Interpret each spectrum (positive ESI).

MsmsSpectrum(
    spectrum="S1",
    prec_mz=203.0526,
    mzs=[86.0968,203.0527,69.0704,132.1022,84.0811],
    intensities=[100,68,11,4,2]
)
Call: Unassigned. Elutes at 2.6 min. CE 57.

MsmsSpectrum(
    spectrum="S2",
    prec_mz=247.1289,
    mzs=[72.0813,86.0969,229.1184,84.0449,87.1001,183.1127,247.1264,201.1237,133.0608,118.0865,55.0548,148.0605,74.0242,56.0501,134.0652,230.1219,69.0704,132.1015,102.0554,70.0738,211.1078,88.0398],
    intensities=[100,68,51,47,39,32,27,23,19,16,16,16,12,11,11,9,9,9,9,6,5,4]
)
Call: [M+H]+ of C10H18N2O5; a weak lead is H-glu-val-oh, CC(C)C(NC(=O)C(N)CCC(=O)O)C(=O)O or something close to it. Class: Carboxylic acids and derivatives. Elutes at 2.7 min. CE 57.
Fragment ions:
229.1184 C10H17N2O4+ (H2O lost)
211.1078 C10H15N2O3+ (2 H2O lost)
201.1237 C9H17N2O3+ (CH2O2 lost)
183.1127 C9H15N2O2+ (CH2O2 + H2O lost)
148.0605 C5H10NO4+ (C5H9NO lost)
133.0608 C4H9N2O3+ (C6H10O2 lost)
132.1015 C6H14NO2+ (C4H5NO3 lost)
118.0865 C5H12NO2+ (C5H7NO3 lost)
102.0554 C4H8NO2+ (C6H11NO3 lost)
88.0398 C3H6NO2+ (C7H13NO3 lost)
86.0969 C5H12N+ (C5H7NO5 lost)
84.0449 C4H6NO+ (C6H13NO4 lost)
74.0242 C2H4NO2+ (C8H15NO3 lost)
72.0813 C4H10N+ (C6H9NO5 lost)
69.0704 C5H9+ (C5H10N2O5 lost)
56.0501 C3H6N+ (C7H13NO5 lost)
55.0548 C4H7+ (C6H12N2O5 lost)
Chance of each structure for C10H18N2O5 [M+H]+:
H-glu-val-oh, CC(C)C(NC(=O)C(N)CCC(=O)O)C(=O)O (42%)
gamma-glutamylvaline, CC(C)C(NC(=O)CCC(N)C(=O)O)C(=O)O (11%)
something else (47%)

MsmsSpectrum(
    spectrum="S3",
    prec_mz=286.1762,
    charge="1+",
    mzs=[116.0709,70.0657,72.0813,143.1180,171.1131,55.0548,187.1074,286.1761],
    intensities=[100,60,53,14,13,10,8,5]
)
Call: [M+H]+ of C13H23N3O4; a weak lead is Ala-Val-Pro, CC(N)C(=O)NC(C(=O)N1CCCC1C(=O)O)C(C)C or something close to it. Elutes at 2.6 min. CE 57.
Fragment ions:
286.1761 C13H24N3O4+ precursor
187.1074 C8H15N2O3+ (C5H9NO lost)
171.1131 C8H15N2O2+ (C5H9NO2 lost)
143.1180 C7H15N2O+ (C6H9NO3 lost)
116.0709 C5H10NO2+ (C8H14N2O2 lost)
72.0813 C4H10N+
70.0657 C4H8N+
55.0548 C4H7+
Chance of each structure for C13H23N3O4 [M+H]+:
Ala-Val-Pro, CC(N)C(=O)NC(C(=O)N1CCCC1C(=O)O)C(C)C (51%)
Val-Ala-Pro, CC(NC(=O)C(N)C(C)C)C(=O)N1CCCC1C(=O)O (4%)
CC(C)CC(N)C(=O)NCC(=O)N1CCCC1C(=O)O (4%)
something else (41%)

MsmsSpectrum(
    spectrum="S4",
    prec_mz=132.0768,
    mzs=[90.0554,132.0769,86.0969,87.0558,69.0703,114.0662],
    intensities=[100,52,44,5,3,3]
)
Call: [M+H]+ of C4H9N3O2, probably Creatine, CN(CC(=O)O)C(=N)N. Class: Carboxylic acids and derivatives. The spectrum may be mixed. Elutes at 2.6 min. CE 57.
Fragment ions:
132.0769 C4H10N3O2+ precursor
90.0554 C3H8NO2+ (CH2N2 lost)
87.0558 C3H7N2O+ (CH3NO lost)
Chance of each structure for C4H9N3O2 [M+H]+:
Creatine, CN(CC(=O)O)C(=N)N (88%)
something else (12%)

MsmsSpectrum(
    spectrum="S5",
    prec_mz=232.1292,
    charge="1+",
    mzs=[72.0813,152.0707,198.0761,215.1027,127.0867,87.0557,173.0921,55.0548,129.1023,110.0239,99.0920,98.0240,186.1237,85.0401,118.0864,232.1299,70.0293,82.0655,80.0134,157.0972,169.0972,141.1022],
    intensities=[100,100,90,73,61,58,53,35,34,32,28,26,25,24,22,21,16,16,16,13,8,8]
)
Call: [M+H]+ of C9H17N3O4; probably Asn-Val, CC(C)C(NC(=O)C(N)CC(N)=O)C(=O)O or a near isomer. Elutes at 2.7 min. CE 57.
Fragment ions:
232.1299 C9H18N3O4+ precursor
215.1027 C9H15N2O4+ (NH3 lost)
186.1237 C8H16N3O2+ (CH2O2 lost)
173.0921 C7H13N2O3+ (C2H5NO lost)
169.0972 C8H13N2O2+ (CH5NO2 lost)
157.0972 C7H13N2O2+ (C2H5NO2 lost)
152.0707 C8H10NO2+ (CH8N2O2 lost)
141.1022 C7H13N2O+ (C2H5NO3 lost)
129.1023 C6H13N2O+ (C3H5NO3 lost)
127.0867 C6H11N2O+ (C3H7NO3 lost)
118.0864 C5H12NO2+ (C4H6N2O2 lost)
110.0239 C5H4NO2+ (C4H14N2O2 lost)
99.0920 C5H11N2+ (C4H7NO4 lost)
98.0240 C4H4NO2+ (C5H14N2O2 lost)
87.0557 C3H7N2O+ (C6H11NO3 lost)
85.0401 C3H5N2O+ (C6H13NO3 lost)
82.0655 C5H8N+ (C4H10N2O4 lost)
80.0134 C4H2NO+ (C5H16N2O3 lost)
72.0813 C4H10N+ (C5H8N2O4 lost)
70.0293 C3H4NO+ (C6H14N2O3 lost)
55.0548 C4H7+ (C5H11N3O4 lost)
Chance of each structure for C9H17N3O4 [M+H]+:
Asn-Val, CC(C)C(NC(=O)C(N)CC(N)=O)C(=O)O (74%)
something else (26%)

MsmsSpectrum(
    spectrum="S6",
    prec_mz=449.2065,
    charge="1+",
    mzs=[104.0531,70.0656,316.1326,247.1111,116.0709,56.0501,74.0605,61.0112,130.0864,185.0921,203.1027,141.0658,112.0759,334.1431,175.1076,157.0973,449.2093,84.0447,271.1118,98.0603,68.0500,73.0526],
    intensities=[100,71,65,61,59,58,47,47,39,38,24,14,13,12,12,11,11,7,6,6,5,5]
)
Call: [M+H]+ of C18H32N4O7S; a weak lead is CSCCC(NC(=O)C(NC(=O)C(N)C(C)O)C(C)O)C(=O)N1CCCC1C(=O)O or something close to it. Class: Carboxylic acids and derivatives. Elutes at 2.6 min. CE 57.
Fragment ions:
449.2093 C18H33N4O7S+ precursor
334.1431 C13H24N3O5S+ (C5H9NO2 lost)
316.1326 C13H22N3O4S+ (C5H11NO3 lost)
271.1118 C12H19N2O3S+ (C6H14N2O4 lost)
247.1111 C10H19N2O3S+
203.1027 C8H15N2O4+
185.0921 C8H13N2O3+
175.1076 C7H15N2O3+
157.0973 C7H13N2O2+
141.0658 C6H9N2O2+
130.0864 C6H12NO2+
116.0709 C5H10NO2+
112.0759 C6H10NO+
104.0531 C4H10NS+
98.0603 C5H8NO+
84.0447 C4H6NO+
74.0605 C3H8NO+
70.0656 C4H8N+
68.0500 C4H6N+
61.0112 C2H5S+
56.0501 C3H6N+
Chance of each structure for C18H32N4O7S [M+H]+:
CSCCC(NC(=O)C(NC(=O)C(N)C(C)O)C(C)O)C(=O)N1CCCC1C(=O)O (54%)
something else (46%)

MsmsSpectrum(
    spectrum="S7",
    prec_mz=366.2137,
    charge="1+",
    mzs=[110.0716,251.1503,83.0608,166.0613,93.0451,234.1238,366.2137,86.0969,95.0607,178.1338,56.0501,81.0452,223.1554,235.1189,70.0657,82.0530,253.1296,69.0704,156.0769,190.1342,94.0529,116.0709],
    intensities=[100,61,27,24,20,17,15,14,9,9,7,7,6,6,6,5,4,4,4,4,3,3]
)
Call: [M+H]+ of C17H27N5O4; a weak lead is CC(C)CC(N)C(=O)NC(Cc1cnc[nH]1)C(=O)N1CCCC1C(=O)O or something close to it. Elutes at 2.7 min. CE 57.
Fragment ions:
366.2137 C17H28N5O4+ precursor
253.1296 C11H17N4O3+ (C6H11NO lost)
251.1503 C12H19N4O2+ (C5H9NO2 lost)
235.1189 C11H15N4O2+ (C6H13NO2 lost)
234.1238 C12H16N3O2+ (C5H12N2O2 lost)
223.1554 C11H19N4O+ (C6H9NO3 lost)
178.1338 C10H16N3+ (C7H12N2O4 lost)
166.0613 C7H8N3O2+
110.0716 C5H8N3+
95.0607 C5H7N2+
93.0451 C5H5N2+
86.0969 C5H12N+
83.0608 C4H7N2+
81.0452 C4H5N2+
70.0657 C4H8N+
56.0501 C3H6N+
Chance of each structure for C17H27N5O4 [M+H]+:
CC(C)CC(N)C(=O)NC(Cc1cnc[nH]1)C(=O)N1CCCC1C(=O)O (39%)
CCC(C)C(N)C(=O)NC(Cc1cnc[nH]1)C(=O)N1CCCC1C(=O)O (17%)
something else (44%)

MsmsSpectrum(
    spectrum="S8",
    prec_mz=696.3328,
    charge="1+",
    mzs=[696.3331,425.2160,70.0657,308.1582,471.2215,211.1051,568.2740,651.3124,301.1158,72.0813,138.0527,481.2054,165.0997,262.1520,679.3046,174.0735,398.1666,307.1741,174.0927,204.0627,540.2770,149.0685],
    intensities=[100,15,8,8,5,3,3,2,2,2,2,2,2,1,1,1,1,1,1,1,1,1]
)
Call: [M+Na]+ of C32H47N7O9; a weak lead is CC(N)C(=O)NC(C(=O)N1CCCC1C(=O)NC(Cc1ccc(O)cc1)C(=O)N1CCCC1C(=O)NC(CCC(N)=O)C(=O)O)C(C)C or something close to it. Class: Carboxylic acids and derivatives. Elutes at 2.6 min. CE 57.
Fragment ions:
696.3331 C32H47N7NaO9+ precursor
651.3124 C31H44N6NaO8+ (CH3NO lost)
540.2770 C21H39N7NaO8+ (C11H8O lost)
481.2054 C20H29N6O8+
262.1520 C9H20N5O4+
174.0927 C11H12NO+
165.0997 C7H14N2NaO+
72.0813 C4H10N+
70.0657 C4H8N+
Chance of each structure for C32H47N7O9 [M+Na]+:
CC(N)C(=O)NC(C(=O)N1CCCC1C(=O)NC(Cc1ccc(O)cc1)C(=O)N1CCCC1C(=O)NC(CCC(N)=O)C(=O)O)C(C)C (67%)
something else (33%)

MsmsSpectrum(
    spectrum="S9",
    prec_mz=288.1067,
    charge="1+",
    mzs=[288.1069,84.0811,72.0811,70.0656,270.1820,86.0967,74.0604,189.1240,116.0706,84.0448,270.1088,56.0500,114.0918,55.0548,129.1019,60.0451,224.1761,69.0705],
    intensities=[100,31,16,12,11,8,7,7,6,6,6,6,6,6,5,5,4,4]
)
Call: Likely formula C11H15N5O3 ([M+Na]+, ion C11H15N5NaO3+). Class: Carboxylic acids and derivatives. This ion alone may not settle the call. Elutes at 2.6 min. CE 57.
Fragment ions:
288.1069 C11H15N5NaO3+ precursor
129.1019 C6H13N2O+ (C5H2N3NaO2 lost)
116.0706 C5H10NO2+ (C6H5N4NaO lost)
114.0918 C6H12NO+ (C5H3N4NaO2 lost)
86.0967 C5H12N+
84.0811 C5H10N+
84.0448 C4H6NO+
74.0604 C3H8NO+
72.0811 C4H10N+
70.0656 C4H8N+
69.0705 C5H9+
60.0451 C2H6NO+
56.0500 C3H6N+
55.0548 C4H7+

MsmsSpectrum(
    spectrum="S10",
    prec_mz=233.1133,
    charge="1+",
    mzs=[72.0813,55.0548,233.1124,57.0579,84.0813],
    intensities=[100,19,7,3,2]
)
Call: [M+H]+ of C9H16N2O5; probably H-val-asp-oh, CC(C)C(N)C(=O)NC(CC(=O)O)C(=O)O or a near isomer. Class: Carboxylic acids and derivatives. Elutes at 2.7 min. CE 57.
Fragment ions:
233.1124 C9H17N2O5+ precursor
72.0813 C4H10N+ (C5H7NO5 lost)
55.0548 C4H7+ (C5H10N2O5 lost)
Chance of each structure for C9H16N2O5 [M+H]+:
H-val-asp-oh, CC(C)C(N)C(=O)NC(CC(=O)O)C(=O)O (72%)
something else (28%)

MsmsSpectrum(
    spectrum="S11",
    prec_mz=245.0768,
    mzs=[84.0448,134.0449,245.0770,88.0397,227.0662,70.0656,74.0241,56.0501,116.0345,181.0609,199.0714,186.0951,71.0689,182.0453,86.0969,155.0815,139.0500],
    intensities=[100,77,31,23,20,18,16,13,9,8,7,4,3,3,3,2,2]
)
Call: [M+H]+ of C9H12N2O6; a weak lead is PyroGlu-Asp, O=C(O)CC(NC(=O)C1CCC(=O)N1)C(=O)O or something close to it. Elutes at 2.6 min. CE 57.
Fragment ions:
245.0770 C9H13N2O6+ precursor
227.0662 C9H11N2O5+ (H2O lost)
199.0714 C8H11N2O4+ (CH2O2 lost)
181.0609 C8H9N2O3+ (CH2O2 + H2O lost)
134.0449 C4H8NO4+ (C5H5NO2 lost)
116.0345 C4H6NO3+ (C5H7NO3 lost)
88.0397 C3H6NO2+ (C6H7NO4 lost)
84.0448 C4H6NO+ (C5H7NO5 lost)
74.0241 C2H4NO2+ (C7H9NO4 lost)
70.0656 C4H8N+ (C5H5NO6 lost)
56.0501 C3H6N+ (C6H7NO6 lost)
Chance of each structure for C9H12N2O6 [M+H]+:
PyroGlu-Asp, O=C(O)CC(NC(=O)C1CCC(=O)N1)C(=O)O (67%)
something else (33%)

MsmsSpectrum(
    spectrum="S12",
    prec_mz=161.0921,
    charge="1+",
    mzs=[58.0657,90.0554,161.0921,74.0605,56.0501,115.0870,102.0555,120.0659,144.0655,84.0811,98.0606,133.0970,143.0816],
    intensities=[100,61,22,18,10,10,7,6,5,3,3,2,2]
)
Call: [M+H]+ of C6H12N2O3; probably alanyl-L-alanine, CC(N)C(=O)NC(C)C(=O)O or a near isomer. Elutes at 2.7 min. CE 57.
Fragment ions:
161.0921 C6H13N2O3+ precursor
144.0655 C6H10NO3+ (NH3 lost)
120.0659 C4H10NO3+ (C2H3N lost)
115.0870 C5H11N2O+ (CH2O2 lost)
102.0555 C4H8NO2+ (C2H5NO lost)
90.0554 C3H8NO2+ (C3H5NO lost)
74.0605 C3H8NO+ (C3H5NO2 lost)
58.0657 C3H8N+ (C3H5NO3 lost)
56.0501 C3H6N+ (C3H7NO3 lost)
Chance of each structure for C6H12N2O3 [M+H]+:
alanyl-L-alanine, CC(N)C(=O)NC(C)C(=O)O (71%)
something else (29%)

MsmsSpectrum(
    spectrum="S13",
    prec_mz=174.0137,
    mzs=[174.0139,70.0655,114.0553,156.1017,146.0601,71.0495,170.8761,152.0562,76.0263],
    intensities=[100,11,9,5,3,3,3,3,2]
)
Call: No confident match or formula. Elutes at 2.5 min. CE 57.

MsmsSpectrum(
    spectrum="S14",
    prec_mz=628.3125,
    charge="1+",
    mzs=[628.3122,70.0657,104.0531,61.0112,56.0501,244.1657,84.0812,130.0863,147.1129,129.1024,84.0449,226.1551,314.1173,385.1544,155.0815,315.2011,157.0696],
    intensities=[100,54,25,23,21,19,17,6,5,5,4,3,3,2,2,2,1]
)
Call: Likely formula C27H45N7O8S ([M+H]+, ion C27H46N7O8S+). Class: Polypeptides. Elutes at 2.7 min. CE 57.
Fragment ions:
628.3122 C27H46N7O8S+ precursor
314.1173 C13H20N3O4S+
244.1657 C11H22N3O3+
226.1551 C11H20N3O2+
147.1129 C6H15N2O2+
130.0863 C6H12NO2+
129.1024 C6H13N2O+
104.0531 C4H10NS+
84.0812 C5H10N+
84.0449 C4H6NO+
70.0657 C4H8N+
61.0112 C2H5S+
56.0501 C3H6N+
Chance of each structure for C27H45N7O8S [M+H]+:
CSCCC(NC(=O)C(C)NC(=O)C1CCC(=O)N1)C(=O)NC(C)C(=O)N1CCCC1C(=O)NC(CCCCN)C(=O)O (in silico) (14%)
something else (86%)

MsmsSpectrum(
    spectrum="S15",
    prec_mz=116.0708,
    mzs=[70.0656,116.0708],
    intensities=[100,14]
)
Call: Composition C5H10NO2+; not identified further. Class: Carboxylic acids and derivatives. A better scan would help confirm this. Elutes at 2.7 min. CE 57.
Fragment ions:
116.0708 C5H10NO2+ precursor
70.0656 C4H8N+ (CH2O2 lost)
Chance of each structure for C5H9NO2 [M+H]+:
Proline, O=C(O)C1CCCN1 (32%)
Allylglycine, C=CCC(N)C(=O)O (3%)
something else (65%)

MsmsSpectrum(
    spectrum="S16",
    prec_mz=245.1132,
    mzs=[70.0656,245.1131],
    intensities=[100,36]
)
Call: [M+H]+ of C10H16N2O5; probably Prolylglutamic acid, O=C(O)CCC(NC(=O)C1CCCN1)C(=O)O or a near isomer. Class: Carboxylic acids and derivatives. Elutes at 2.7 min. CE 57.
Fragment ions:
245.1131 C10H17N2O5+ precursor
70.0656 C4H8N+ (C6H9NO5 lost)
Chance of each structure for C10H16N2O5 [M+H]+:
Prolylglutamic acid, O=C(O)CCC(NC(=O)C1CCCN1)C(=O)O (80%)
something else (20%)

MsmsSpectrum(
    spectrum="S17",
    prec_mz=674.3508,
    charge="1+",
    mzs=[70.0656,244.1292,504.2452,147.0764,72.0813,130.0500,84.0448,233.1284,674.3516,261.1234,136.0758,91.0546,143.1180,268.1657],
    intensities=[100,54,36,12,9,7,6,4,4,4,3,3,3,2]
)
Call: [M+H]+ of C32H47N7O9; a weak lead is CC(N)C(=O)NC(C(=O)N1CCCC1C(=O)NC(Cc1ccc(O)cc1)C(=O)N1CCCC1C(=O)NC(CCC(N)=O)C(=O)O)C(C)C or something close to it. Class: Carboxylic acids and derivatives. Elutes at 2.6 min. CE 57.
Fragment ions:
674.3516 C32H48N7O9+ precursor
504.2452 C24H34N5O7+ (C8H14N2O2 lost)
244.1292 C10H18N3O4+
233.1284 C13H17N2O2+
147.0764 C5H11N2O3+
130.0500 C5H8NO3+
84.0448 C4H6NO+
72.0813 C4H10N+
70.0656 C4H8N+
Chance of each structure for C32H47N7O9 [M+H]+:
CC(N)C(=O)NC(C(=O)N1CCCC1C(=O)NC(Cc1ccc(O)cc1)C(=O)N1CCCC1C(=O)NC(CCC(N)=O)C(=O)O)C(C)C (54%)
something else (46%)

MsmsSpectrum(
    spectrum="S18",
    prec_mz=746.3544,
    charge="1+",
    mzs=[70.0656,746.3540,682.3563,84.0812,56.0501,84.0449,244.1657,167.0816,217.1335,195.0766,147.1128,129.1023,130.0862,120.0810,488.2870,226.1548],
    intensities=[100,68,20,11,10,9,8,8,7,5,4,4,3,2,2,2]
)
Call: Likely formula C35H51N7O9S ([M+H]+, ion C35H52N7O9S+). Elutes at 2.7 min. CE 57.
Fragment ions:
746.3540 C35H52N7O9S+ precursor
682.3563 C34H48N7O8+ (CH4OS lost)
244.1657 C11H22N3O3+
217.1335 C13H17N2O+
195.0766 C9H11N2O3+
167.0816 C8H11N2O2+
147.1128 C6H15N2O2+
84.0812 C5H10N+
84.0449 C4H6NO+
70.0656 C4H8N+
56.0501 C3H6N+

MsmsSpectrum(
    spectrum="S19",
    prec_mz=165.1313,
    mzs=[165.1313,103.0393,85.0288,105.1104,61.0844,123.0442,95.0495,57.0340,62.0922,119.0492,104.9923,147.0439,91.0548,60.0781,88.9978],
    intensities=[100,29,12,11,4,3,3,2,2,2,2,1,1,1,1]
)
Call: Precursor loses C2H4O2 to 105.1104. Elutes at 2.6 min. CE 57.

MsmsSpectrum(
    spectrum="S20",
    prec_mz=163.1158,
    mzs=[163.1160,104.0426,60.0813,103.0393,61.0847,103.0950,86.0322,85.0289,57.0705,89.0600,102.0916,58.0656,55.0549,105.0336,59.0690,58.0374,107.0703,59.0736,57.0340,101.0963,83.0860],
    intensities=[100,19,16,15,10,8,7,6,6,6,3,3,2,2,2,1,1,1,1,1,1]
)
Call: Composition C7H16NO3+; not identified further. Class: Organonitrogen compounds. What was isolated is the M+1 isotope of that ion. Elutes at 2.6 min. CE 57.

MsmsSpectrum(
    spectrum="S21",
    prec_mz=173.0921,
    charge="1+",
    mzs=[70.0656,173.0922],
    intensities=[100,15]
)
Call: Composition C7H13N2O3+; not identified further. May be an in-source fragment. Elutes at 2.7 min. CE 57.
Fragment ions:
173.0922 C7H13N2O3+ precursor
70.0656 C4H8N+ (C3H5NO3 lost)

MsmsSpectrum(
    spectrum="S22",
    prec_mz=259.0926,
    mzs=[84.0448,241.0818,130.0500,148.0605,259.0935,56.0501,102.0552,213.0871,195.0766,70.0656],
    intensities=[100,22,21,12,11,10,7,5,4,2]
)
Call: [M+H-H2O]+ of C10H16N2O7; a weak lead is Glu-glu, NC(CCC(=O)O)C(=O)NC(CCC(=O)O)C(=O)O or something close to it. Class: Carboxylic acids and derivatives. Elutes at 2.6 min. CE 57.
Fragment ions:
259.0935 C10H15N2O6+ precursor
241.0818 C10H13N2O5+ (H2O lost)
213.0871 C9H13N2O4+ (CH2O2 lost)
195.0766 C9H11N2O3+ (CH2O2 + H2O lost)
148.0605 C5H10NO4+ (C5H5NO2 lost)
130.0500 C5H8NO3+ (C5H7NO3 lost)
102.0552 C4H8NO2+ (C6H7NO4 lost)
84.0448 C4H6NO+ (C6H9NO5 lost)
56.0501 C3H6N+
Chance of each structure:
Glu-glu, NC(CCC(=O)O)C(=O)NC(CCC(=O)O)C(=O)O as [M+H-H2O]+ (54%)
PyroGlu-Glu, O=C(O)CCC(NC(=O)C1CCC(=O)N1)C(=O)O as [M+H]+ (17%)
.gamma.-Glutamyl-L-glutamic Acid, NC(CCC(=O)NC(CCC(=O)O)C(=O)O)C(=O)O as [M+H-H2O]+ (8%)
something else (21%)

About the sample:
Instrument: Thermo Q Exactive HF hybrid Orbitrap
Sample metadata: medium: Brain Heart Infusion; run type: medium control; material: bacterial growth medium; dose: 20 µM; factor: Pyrimethamine; sample source: bacterial growth media
Dataset: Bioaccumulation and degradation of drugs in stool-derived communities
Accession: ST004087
